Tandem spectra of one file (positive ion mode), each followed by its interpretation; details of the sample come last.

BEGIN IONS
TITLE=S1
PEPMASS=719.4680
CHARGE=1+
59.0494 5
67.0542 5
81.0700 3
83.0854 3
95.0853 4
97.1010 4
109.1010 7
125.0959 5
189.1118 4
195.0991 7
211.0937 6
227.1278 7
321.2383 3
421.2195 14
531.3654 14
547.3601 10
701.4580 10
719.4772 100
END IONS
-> Precursor loses H2O to 701.4580. Low-mass fragments fit 125.0959 C8H13O+, 109.1010 C8H13+, 97.1010 C7H13+, 95.0853 C7H11+, 83.0854 C6H11+, 81.0700 C6H9+, 67.0542 C5H7+, 59.0494 C3H7O+. tR 502 s.

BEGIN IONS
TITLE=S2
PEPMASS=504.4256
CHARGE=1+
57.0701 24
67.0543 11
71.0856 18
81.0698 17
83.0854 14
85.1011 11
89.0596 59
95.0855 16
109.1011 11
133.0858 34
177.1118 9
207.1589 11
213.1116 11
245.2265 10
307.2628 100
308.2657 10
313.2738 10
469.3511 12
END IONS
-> Low-mass fragments fit 133.0858 C6H13O3+, 109.1011 C8H13+, 95.0855 C7H11+, 89.0596 C4H9O2+, 85.1011 C6H13+, 83.0854 C6H11+, 81.0698 C6H9+, 71.0856 C5H11+, 67.0543 C5H7+, 57.0701 C4H9+. Formula candidates: C28H58NO6+ (score 0.29, explains 76%). tR 508 s.

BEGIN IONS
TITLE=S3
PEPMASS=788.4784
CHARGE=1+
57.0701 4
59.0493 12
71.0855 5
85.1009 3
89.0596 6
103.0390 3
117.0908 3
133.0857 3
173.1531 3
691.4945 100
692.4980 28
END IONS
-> Low-mass fragments fit 89.0596 C4H9O2+, 59.0493 C3H7O+. tR 495 s.

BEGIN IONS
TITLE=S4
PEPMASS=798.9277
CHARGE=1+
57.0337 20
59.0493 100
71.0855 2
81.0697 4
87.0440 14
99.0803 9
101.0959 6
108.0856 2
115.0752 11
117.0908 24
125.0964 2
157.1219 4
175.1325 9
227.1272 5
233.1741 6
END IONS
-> Low-mass fragments fit 117.0908 C6H13O2+, 115.0752 C6H11O2+, 101.0959 C6H13O+, 99.0803 C6H11O+, 87.0440 C4H7O2+, 59.0493 C3H7O+, 57.0337 C3H5O+. tR 646 s.

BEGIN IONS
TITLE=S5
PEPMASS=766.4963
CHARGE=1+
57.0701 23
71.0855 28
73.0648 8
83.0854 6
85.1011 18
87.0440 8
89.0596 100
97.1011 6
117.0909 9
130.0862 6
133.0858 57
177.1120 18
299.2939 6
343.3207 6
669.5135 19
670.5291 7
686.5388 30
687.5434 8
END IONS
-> Precursor loses SO3 to 686.5388. Low-mass fragments fit 133.0858 C6H13O3+, 130.0862 C6H12NO2+, 117.0909 C6H13O2+, 97.1011 C7H13+, 89.0596 C4H9O2+, 87.0440 C4H7O2+, 85.1011 C6H13+, 83.0854 C6H11+, 73.0648 C4H9O+, 71.0855 C5H11+, 57.0701 C4H9+. tR 495 s.

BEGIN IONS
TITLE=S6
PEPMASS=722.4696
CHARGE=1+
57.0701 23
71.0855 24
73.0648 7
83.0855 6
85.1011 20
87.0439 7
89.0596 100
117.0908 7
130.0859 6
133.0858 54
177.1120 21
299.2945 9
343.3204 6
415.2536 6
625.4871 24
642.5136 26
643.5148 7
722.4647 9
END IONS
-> Precursor loses SO3 to 642.5136. Low-mass fragments fit 133.0858 C6H13O3+, 130.0859 C6H12NO2+, 117.0908 C6H13O2+, 89.0596 C4H9O2+, 87.0439 C4H7O2+, 85.1011 C6H13+, 83.0855 C6H11+, 73.0648 C4H9O+, 71.0855 C5H11+, 57.0701 C4H9+. tR 492 s.

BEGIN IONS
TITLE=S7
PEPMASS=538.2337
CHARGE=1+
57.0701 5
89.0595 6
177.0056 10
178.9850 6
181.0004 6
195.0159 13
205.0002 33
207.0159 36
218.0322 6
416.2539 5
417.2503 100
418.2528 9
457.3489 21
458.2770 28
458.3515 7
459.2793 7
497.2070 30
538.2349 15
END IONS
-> Precursor loses SO3 to 458.2770. Low-mass fragments fit 89.0595 C4H9O2+. Formula candidates: C27H37N3NaO5S+ (score 0.09, explains 80%). tR 478 s.

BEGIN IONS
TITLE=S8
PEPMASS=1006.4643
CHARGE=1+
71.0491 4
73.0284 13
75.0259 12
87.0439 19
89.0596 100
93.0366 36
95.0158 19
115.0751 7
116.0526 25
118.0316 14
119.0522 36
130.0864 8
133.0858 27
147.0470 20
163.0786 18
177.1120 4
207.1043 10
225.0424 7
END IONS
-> Low-mass fragments fit 133.0858 C6H13O3+, 130.0864 C6H12NO2+, 115.0751 C6H11O2+, 89.0596 C4H9O2+, 87.0439 C4H7O2+, 73.0284 C3H5O2+. tR 645 s.

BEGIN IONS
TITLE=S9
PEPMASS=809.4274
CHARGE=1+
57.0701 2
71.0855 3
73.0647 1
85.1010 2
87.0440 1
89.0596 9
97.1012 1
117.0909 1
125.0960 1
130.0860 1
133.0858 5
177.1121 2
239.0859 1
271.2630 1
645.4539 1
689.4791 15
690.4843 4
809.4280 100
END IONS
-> Low-mass fragments fit 133.0858 C6H13O3+, 117.0909 C6H13O2+, 89.0596 C4H9O2+, 87.0440 C4H7O2+, 85.1010 C6H13+, 73.0647 C4H9O+, 71.0855 C5H11+, 57.0701 C4H9+. tR 434 s.

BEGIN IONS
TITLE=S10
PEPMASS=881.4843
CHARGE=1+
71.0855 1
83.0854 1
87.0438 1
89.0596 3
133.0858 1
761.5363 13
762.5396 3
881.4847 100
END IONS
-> Low-mass fragments fit 133.0858 C6H13O3+, 89.0596 C4H9O2+, 87.0438 C4H7O2+, 71.0855 C5H11+. tR 492 s.

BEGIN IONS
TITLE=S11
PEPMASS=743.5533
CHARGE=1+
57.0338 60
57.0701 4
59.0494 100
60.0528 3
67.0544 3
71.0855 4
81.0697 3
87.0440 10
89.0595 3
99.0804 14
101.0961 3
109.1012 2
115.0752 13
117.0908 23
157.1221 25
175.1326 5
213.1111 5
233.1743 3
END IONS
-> Low-mass fragments fit 157.1221 C9H17O2+, 117.0908 C6H13O2+, 115.0752 C6H11O2+, 99.0804 C6H11O+, 87.0440 C4H7O2+, 59.0494 C3H7O+, 57.0338 C3H5O+. tR 612 s.

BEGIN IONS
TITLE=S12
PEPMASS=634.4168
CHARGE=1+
57.0701 21 C4H9+
69.0699 5 C5H9+
71.0855 24 C5H11+
73.0648 6 C4H9O+
83.0855 5 C6H11+
85.1011 19 C6H13+
87.0441 6 C4H7O2+
89.0596 100 C4H9O2+
97.1010 6 C7H13+
117.0909 7 C6H13O2+
130.0863 7
133.0858 56 C6H13O3+
177.1119 18 C8H17O4+
299.2938 6 C19H39O2+
327.2012 9 C14H31O8+
537.4360 38 C29H61O8+ loss of H3NO3S
538.4381 9
554.4622 18
END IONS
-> Ion C29H64NO11S+, likely [M+NH4]+ of C29H60O11S; structure open. Estimated probability 0.85. tR 489 s.
Chance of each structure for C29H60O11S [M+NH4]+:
CCCCCCCCCCCCCCCOCCOCCOCCOCCOCCOCCOCCOS(=O)(=O)O (in silico) (0.15)
none of these (0.85)

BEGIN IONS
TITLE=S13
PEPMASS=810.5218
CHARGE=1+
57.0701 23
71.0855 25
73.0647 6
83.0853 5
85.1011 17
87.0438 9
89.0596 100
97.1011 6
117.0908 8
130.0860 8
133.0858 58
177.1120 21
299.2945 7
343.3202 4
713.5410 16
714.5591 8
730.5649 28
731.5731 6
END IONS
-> Precursor loses SO3 to 730.5649. Low-mass fragments fit 133.0858 C6H13O3+, 130.0860 C6H12NO2+, 117.0908 C6H13O2+, 97.1011 C7H13+, 89.0596 C4H9O2+, 87.0438 C4H7O2+, 85.1011 C6H13+, 83.0853 C6H11+, 73.0647 C4H9O+, 71.0855 C5H11+, 57.0701 C4H9+. tR 498 s.

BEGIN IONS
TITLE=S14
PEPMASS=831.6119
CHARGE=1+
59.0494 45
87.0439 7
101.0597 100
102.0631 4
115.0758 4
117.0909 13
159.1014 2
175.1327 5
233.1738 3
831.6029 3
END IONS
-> Low-mass fragments fit 117.0909 C6H13O2+, 101.0597 C5H9O2+, 87.0439 C4H7O2+, 59.0494 C3H7O+. tR 609 s.

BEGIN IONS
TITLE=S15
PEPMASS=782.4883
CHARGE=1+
57.0701 25 C4H9+
71.0855 24 C5H11+
73.0647 9 C4H9O+
85.1011 18 C6H13+
87.0439 9 C4H7O2+
89.0596 100 C4H9O2+
97.1011 6 C7H13+
117.0908 10 C6H13O2+
130.0861 6
133.0858 60 C6H13O3+
177.1120 20 C8H17O4+
221.1378 4 C10H21O5+
271.2629 8 C17H35O2+
315.2890 7 C19H39O3+
685.5084 16 C35H73O12+ loss of H3NO3S
686.5215 5
702.5342 29
703.5357 6
END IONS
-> [M+NH4]+ of C35H72O15S; a weak lead is CCCCCCCCCCCCCOCCOCCOCCOCCOCCOCCOCCOCCOCCOCCOCCOS(=O)(=O)O or something close to it. Estimated probability 0.50. tR 433 s.
Chance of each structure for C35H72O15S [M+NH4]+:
CCCCCCCCCCCCCOCCOCCOCCOCCOCCOCCOCCOCCOCCOCCOCCOS(=O)(=O)O (0.50)
none of these (0.50)

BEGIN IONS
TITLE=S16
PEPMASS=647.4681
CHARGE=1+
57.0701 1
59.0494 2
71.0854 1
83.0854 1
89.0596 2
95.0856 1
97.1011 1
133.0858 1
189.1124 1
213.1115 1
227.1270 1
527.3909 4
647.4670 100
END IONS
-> Low-mass fragments fit 133.0858 C6H13O3+, 97.1011 C7H13+, 95.0856 C7H11+, 89.0596 C4H9O2+, 83.0854 C6H11+, 71.0854 C5H11+, 59.0494 C3H7O+, 57.0701 C4H9+. tR 506 s.

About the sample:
Source given for the study: built environment
Instrument: Q Exactive
Study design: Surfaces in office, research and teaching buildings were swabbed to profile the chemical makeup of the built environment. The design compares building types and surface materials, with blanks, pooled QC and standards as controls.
Extract: 50% ethanol
Method: C18 positive ESI Q Exactive Plus
Setting: office building
Surface location: floor_addIfOfficeOrLab
Material: vinyl surface swab
Dataset: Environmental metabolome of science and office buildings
Tags: built environment
Repository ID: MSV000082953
